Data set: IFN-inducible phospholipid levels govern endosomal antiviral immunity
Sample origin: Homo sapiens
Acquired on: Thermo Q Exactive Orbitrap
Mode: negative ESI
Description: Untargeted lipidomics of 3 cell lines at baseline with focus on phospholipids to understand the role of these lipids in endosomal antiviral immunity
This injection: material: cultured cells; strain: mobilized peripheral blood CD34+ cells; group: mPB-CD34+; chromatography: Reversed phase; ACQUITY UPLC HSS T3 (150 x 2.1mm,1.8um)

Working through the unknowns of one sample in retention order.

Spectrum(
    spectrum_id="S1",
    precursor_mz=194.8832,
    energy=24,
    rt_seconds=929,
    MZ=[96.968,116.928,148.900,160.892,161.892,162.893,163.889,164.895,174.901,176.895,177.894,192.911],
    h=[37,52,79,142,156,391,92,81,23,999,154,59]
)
Likely inorganic or metal-containing ion. (p = 0.80) The spectrum may be mixed.

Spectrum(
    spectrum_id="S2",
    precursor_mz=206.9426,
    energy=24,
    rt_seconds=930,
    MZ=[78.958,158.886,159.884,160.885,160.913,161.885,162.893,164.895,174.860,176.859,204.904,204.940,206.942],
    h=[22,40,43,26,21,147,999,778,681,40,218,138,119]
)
Likely inorganic or metal-containing ion. (p = 0.80) The spectrum may be mixed.

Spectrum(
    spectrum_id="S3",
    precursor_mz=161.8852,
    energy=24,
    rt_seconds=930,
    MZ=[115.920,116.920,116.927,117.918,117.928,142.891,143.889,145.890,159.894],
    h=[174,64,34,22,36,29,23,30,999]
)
Likely inorganic or metal-containing ion. (p = 0.80) The spectrum may be mixed.

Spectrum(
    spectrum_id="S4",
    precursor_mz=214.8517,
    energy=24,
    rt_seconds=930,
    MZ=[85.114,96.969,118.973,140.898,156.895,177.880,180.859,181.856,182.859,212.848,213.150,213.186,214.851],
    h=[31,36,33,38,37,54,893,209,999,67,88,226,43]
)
Likely inorganic or metal-containing ion. (p = 0.80) The spectrum may be mixed.

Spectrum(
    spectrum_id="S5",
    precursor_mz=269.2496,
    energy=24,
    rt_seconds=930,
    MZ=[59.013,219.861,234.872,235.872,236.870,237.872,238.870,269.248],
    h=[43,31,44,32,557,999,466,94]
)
Ion formula probably C17H33O2-. Some main peaks are unassigned, so the spectrum may be mixed. The spectrum may be mixed.

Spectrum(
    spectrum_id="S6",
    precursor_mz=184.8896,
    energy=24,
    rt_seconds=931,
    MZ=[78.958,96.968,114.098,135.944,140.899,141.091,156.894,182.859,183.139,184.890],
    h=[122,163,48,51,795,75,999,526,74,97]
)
Likely inorganic or metal-containing ion. (p = 0.80) The spectrum may be mixed.

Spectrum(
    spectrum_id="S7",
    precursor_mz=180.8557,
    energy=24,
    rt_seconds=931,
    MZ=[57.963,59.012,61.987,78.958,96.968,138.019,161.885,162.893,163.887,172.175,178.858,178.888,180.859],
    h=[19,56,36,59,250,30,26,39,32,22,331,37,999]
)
Likely inorganic or metal-containing ion. (p = 0.80) The spectrum may be mixed.

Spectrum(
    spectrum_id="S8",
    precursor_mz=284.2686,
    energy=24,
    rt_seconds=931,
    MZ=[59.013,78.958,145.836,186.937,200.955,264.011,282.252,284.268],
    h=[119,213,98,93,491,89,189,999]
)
Composition C18H35O2-; not identified further. The selected precursor is its M+1 isotope peak.

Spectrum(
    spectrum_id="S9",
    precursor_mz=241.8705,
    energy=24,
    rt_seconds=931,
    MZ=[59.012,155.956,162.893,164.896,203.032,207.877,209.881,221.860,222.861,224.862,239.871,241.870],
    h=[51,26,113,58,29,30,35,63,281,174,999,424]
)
Likely inorganic or metal-containing ion. (p = 0.80) The spectrum may be mixed.

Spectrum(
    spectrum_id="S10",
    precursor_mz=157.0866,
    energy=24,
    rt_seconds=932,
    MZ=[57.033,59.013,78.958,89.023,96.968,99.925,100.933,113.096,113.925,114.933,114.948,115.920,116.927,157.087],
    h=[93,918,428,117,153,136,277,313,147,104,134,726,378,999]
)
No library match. Formula: undetermined. Mass differences fit CO2 to 113.096. The spectrum may be mixed.

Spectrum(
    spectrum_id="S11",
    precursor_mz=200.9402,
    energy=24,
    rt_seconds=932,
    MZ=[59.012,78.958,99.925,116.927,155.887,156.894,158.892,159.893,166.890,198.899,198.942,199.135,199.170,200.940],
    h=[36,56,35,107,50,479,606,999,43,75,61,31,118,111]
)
Likely inorganic or metal-containing ion. (p = 0.80) The spectrum may be mixed.

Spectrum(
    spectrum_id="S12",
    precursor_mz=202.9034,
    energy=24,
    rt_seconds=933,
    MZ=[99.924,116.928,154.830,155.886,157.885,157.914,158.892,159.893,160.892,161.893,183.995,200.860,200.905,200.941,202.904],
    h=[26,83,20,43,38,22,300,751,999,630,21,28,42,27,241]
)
Likely inorganic or metal-containing ion. (p = 0.80)

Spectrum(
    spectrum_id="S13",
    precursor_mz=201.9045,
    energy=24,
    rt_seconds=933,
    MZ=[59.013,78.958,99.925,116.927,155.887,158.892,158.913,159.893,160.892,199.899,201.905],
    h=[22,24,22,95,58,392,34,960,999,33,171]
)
Likely inorganic or metal-containing ion. (p = 0.80)

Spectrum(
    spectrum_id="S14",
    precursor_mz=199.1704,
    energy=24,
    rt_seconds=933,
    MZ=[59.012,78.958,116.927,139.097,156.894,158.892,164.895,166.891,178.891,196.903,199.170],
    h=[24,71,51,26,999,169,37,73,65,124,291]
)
Likely inorganic or metal-containing ion. (p = 0.80) The spectrum may be mixed.

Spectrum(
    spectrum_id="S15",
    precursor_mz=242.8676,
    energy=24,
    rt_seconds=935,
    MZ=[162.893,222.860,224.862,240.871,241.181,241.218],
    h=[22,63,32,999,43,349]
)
Likely inorganic or metal-containing ion. (p = 0.80) The spectrum may be mixed.

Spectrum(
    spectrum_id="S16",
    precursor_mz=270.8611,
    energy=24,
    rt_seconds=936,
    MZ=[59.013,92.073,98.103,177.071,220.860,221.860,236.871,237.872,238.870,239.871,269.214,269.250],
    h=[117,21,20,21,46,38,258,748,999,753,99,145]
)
Likely inorganic or metal-containing ion. (p = 0.80)

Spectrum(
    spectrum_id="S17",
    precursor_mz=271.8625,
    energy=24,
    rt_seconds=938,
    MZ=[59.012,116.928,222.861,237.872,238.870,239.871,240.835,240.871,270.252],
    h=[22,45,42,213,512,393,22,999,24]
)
Likely inorganic or metal-containing ion. (p = 0.80)

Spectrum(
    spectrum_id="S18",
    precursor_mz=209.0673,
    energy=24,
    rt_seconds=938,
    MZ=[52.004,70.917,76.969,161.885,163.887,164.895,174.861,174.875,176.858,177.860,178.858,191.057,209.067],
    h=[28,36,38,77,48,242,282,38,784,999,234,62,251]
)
Likely inorganic or metal-containing ion. (p = 0.80) The spectrum may be mixed.

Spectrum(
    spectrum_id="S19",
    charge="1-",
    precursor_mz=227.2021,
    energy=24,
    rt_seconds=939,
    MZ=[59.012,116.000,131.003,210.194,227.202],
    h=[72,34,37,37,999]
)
Ion formula probably C14H27O2-. This scan alone may not settle the call.
